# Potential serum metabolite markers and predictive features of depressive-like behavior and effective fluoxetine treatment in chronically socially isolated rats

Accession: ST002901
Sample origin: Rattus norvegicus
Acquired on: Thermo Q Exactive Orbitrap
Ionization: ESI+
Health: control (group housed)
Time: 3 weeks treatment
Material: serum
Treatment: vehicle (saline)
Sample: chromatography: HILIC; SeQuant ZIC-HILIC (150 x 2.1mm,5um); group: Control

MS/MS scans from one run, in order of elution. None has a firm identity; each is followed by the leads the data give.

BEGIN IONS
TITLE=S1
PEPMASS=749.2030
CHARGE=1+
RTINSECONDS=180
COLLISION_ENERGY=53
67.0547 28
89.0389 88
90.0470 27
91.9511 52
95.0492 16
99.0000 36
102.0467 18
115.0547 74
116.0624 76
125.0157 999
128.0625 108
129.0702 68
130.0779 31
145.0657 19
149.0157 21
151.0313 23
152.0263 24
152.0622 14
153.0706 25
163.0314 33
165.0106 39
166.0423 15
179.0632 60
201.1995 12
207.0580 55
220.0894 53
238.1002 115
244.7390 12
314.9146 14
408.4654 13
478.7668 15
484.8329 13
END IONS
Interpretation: Ranked ion formulas (unconfirmed): C31H42O19P+, score 0.35.

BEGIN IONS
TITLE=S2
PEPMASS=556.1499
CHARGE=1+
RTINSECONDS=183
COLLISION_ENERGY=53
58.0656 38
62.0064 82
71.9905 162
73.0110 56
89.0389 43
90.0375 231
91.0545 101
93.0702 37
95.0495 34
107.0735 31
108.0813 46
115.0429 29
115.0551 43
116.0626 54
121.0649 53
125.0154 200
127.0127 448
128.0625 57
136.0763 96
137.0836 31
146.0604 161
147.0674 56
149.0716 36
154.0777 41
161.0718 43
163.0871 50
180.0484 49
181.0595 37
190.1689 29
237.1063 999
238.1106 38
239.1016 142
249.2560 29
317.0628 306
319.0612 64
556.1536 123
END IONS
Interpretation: Not annotated.

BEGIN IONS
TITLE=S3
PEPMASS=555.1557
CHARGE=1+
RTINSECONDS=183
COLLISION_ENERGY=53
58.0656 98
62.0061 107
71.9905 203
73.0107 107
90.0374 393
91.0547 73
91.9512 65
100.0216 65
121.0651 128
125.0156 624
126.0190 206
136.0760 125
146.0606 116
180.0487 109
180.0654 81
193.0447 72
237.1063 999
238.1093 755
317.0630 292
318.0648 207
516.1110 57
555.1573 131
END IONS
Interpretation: Not annotated.

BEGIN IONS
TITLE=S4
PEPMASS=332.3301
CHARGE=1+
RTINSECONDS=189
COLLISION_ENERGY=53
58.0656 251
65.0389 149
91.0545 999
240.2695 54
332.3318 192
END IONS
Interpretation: Likely Benzyl-dimethyl-tetradecylammonium, CCCCCCCCCCCCCC[N+](C)(C)Cc1ccccc1 or a close isomer (C23H42N, [M]+). Likely class: Benzene and substituted derivatives.
Assigned peaks: 58.0656 C3H8N+; 65.0389 C5H5+; 91.0545 C7H7+; 240.2695 C16H34N+ (loss of C7H8); 332.3318 precursor
Possible structures for C23H42N [M]+ (probability): Benzyl-dimethyl-tetradecylammonium, CCCCCCCCCCCCCC[N+](C)(C)Cc1ccccc1 (48%); other (52%)

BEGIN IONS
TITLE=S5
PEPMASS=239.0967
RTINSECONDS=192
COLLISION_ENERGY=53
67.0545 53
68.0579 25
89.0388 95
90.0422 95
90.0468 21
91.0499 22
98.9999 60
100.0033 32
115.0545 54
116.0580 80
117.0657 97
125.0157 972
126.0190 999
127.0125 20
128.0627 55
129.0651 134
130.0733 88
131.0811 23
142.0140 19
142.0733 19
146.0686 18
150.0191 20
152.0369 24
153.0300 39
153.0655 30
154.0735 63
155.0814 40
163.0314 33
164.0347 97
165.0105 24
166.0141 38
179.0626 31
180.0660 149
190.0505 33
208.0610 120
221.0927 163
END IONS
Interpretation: Not annotated. The spectrum may be mixed.

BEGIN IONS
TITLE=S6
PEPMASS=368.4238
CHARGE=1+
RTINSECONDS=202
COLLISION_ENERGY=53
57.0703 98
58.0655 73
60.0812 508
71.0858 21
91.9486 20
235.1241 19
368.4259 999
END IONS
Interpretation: Likely docosyl(trimethyl)azanium, CCCCCCCCCCCCCCCCCCCCCC[N+](C)(C)C or a close isomer (C25H54N, [M]+). Likely class: Organonitrogen compounds.
Assigned peaks: 57.0703 C4H9+; 58.0655 C3H8N+; 60.0812 C3H10N+; 71.0858 C5H11+; 368.4259 precursor
Possible structures for C25H54N [M]+ (probability): docosyl(trimethyl)azanium, CCCCCCCCCCCCCCCCCCCCCC[N+](C)(C)C (77%); other (23%)

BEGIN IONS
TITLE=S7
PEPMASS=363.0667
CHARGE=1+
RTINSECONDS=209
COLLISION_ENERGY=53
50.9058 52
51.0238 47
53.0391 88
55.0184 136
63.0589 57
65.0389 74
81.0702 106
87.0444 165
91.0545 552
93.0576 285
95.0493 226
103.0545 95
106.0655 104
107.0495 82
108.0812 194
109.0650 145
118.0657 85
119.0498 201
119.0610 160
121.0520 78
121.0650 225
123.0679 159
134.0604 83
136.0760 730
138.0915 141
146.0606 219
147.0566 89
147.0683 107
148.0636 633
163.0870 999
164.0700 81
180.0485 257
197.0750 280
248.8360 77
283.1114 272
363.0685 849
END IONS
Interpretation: Precursor loses SO3 to 283.1114. Ranked ion formulas (unconfirmed): C13H19N2O6S2+, score 0.24.

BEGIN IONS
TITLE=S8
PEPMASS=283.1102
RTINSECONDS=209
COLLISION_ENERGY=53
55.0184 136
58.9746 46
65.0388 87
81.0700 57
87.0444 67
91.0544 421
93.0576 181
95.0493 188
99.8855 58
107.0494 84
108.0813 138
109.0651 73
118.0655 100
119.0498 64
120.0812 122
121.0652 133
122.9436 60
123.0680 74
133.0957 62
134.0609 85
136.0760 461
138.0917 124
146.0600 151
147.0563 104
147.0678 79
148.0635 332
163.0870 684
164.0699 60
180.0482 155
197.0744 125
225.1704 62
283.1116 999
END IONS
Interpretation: C13H19N2O3S+; most likely C13H18N2O3S as [M+H]+. No structure assigned.
Assigned peaks: 55.0184 C3H3O+; 65.0388 C5H5+; 81.0700 C6H9+; 87.0444 C4H7O2+ (loss of C9H12N2OS); 91.0544 C7H7+ (loss of C6H12N2O3S); 93.0576 C6H7N+•; 95.0493 C6H7O+ (loss of C7H12N2O2S); 107.0494 C7H7O+ (loss of C6H12N2O2S); 108.0813 C7H10N+ (loss of C6H9NO3S); 109.0651 C7H9O+ (loss of C6H10N2O2S); 118.0655 C8H8N+ (loss of C5H11NO3S); 119.0498 C8H7O+ (loss of C5H12N2O2S); 120.0812 C8H10N+ (loss of C5H9NO3S); 121.0652 C8H9O+ (loss of C5H10N2O2S); 123.0680 C7H9NO+•; 134.0609 C8H8NO+ (loss of C5H11NO2S); 136.0760 C8H10NO+ (loss of C5H9NO2S); 138.0917 C8H12NO+ (loss of C5H7NO2S); 146.0600 C9H8NO+ (loss of C4H11NO2S); 147.0563 C8H7N2O+ (loss of C5H12O2S); 147.0678 C9H9NO+•; 148.0635 C8H8N2O+•; 163.0870 C9H11N2O+ (loss of C4H8O2S); 180.0482 C9H10NOS+ (loss of C4H9NO2); 197.0744 C9H13N2OS+ (loss of C4H6O2); 283.1116 precursor

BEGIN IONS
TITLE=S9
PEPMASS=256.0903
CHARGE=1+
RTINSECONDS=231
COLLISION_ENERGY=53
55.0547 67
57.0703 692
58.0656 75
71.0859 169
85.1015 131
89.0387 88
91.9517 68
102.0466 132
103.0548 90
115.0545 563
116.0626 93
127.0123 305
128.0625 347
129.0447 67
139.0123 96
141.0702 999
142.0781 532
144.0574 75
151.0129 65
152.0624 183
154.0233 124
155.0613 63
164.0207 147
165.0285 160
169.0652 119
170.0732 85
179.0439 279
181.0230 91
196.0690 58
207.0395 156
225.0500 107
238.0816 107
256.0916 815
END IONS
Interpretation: Best ion formula, uncertain: C13H17ClNO2+. What was isolated is the M+2 isotope of that ion. The spectrum may be mixed.

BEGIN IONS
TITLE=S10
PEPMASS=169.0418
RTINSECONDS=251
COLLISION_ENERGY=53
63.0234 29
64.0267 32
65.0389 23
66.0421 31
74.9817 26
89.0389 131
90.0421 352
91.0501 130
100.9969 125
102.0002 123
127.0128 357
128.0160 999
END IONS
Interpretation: Best ion formula, uncertain: C9H10ClO+. Another ion of the same compound would help confirm this. Some main peaks are unassigned, so the spectrum may be mixed.

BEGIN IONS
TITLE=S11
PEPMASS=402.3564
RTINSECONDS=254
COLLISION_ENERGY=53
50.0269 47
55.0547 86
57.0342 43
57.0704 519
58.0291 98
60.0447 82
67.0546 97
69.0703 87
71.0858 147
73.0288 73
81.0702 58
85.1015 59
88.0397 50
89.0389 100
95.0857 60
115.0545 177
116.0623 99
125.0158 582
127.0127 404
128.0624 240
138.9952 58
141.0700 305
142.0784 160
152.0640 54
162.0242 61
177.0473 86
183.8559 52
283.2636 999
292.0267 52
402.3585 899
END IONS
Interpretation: Ion formula C23H48NO4+; adduct and structure open. This scan alone may not settle the call.
Assigned peaks: 55.0547 C4H7+; 57.0342 C3H5O+; 57.0704 C4H9+; 58.0291 C2H4NO+; 60.0447 C2H6NO+; 67.0546 C5H7+; 69.0703 C5H9+; 71.0858 C5H11+; 73.0288 C3H5O2+; 81.0702 C6H9+; 85.1015 C6H13+; 88.0397 C3H6NO2+; 89.0389 C7H5+; 95.0857 C7H11+; 115.0545 C9H7+; 283.2636 C18H35O2+ (loss of C5H13NO2); 402.3585 precursor
Possible structures for C23H48NO4 [M]+ (probability): 2-hexadecanoyloxyethyl-bis(2-hydroxyethyl)-methylazanium, CCCCCCCCCCCCCCCC(=O)OCC[N+](C)(CCO)CCO (33%); other (67%)

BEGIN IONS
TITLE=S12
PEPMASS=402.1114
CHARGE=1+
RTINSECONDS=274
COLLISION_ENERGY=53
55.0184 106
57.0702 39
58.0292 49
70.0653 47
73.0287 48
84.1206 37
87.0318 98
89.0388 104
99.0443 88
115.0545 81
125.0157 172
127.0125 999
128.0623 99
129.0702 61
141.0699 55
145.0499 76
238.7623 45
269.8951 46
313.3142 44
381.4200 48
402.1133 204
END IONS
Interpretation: Unassigned.

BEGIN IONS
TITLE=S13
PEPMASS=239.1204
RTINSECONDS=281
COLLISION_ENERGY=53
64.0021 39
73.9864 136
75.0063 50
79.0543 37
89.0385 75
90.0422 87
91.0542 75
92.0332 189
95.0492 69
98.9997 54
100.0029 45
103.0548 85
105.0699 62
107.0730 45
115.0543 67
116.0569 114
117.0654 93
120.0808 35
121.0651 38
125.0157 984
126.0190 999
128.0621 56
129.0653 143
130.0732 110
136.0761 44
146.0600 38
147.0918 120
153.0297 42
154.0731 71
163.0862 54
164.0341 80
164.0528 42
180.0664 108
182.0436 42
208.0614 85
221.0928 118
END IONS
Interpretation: Not annotated. The spectrum may be mixed.

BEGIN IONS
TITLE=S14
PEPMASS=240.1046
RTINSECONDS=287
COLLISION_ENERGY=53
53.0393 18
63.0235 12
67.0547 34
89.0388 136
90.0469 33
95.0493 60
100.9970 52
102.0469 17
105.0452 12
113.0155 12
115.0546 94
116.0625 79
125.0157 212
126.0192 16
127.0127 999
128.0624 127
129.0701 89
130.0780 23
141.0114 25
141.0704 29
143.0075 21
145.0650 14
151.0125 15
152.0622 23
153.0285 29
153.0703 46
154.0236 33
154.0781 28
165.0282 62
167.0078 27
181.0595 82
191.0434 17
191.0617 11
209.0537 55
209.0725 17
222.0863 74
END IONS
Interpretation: Unknown. The spectrum may be mixed.

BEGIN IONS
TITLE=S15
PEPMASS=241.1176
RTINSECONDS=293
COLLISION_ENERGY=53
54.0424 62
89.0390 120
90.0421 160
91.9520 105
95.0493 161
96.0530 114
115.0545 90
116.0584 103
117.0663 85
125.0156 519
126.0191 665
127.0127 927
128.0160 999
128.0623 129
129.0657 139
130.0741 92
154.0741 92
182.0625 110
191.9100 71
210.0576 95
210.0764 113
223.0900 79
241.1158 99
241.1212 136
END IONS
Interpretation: Unassigned. The spectrum may be mixed.

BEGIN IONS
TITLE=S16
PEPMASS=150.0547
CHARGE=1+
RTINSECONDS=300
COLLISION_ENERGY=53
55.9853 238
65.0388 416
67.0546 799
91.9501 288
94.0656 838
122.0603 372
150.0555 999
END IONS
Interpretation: Likely Pyridoxal, Cc1ncc(CO)c(C=O)c1O (C8H9NO3, [M+H-H2O]+). Likely class: Pyridines and derivatives.
Assigned peaks: 65.0388 C5H5+ (loss of C3H3NO2); 67.0546 C5H7+ (loss of C3HNO2); 94.0656 C6H8N+ (loss of C2O2); 122.0603 C7H8NO+ (loss of CO); 150.0555 precursor
Possible structures for C8H9NO3 [M+H-H2O]+ (probability): Pyridoxal, Cc1ncc(CO)c(C=O)c1O (73%); other (27%)
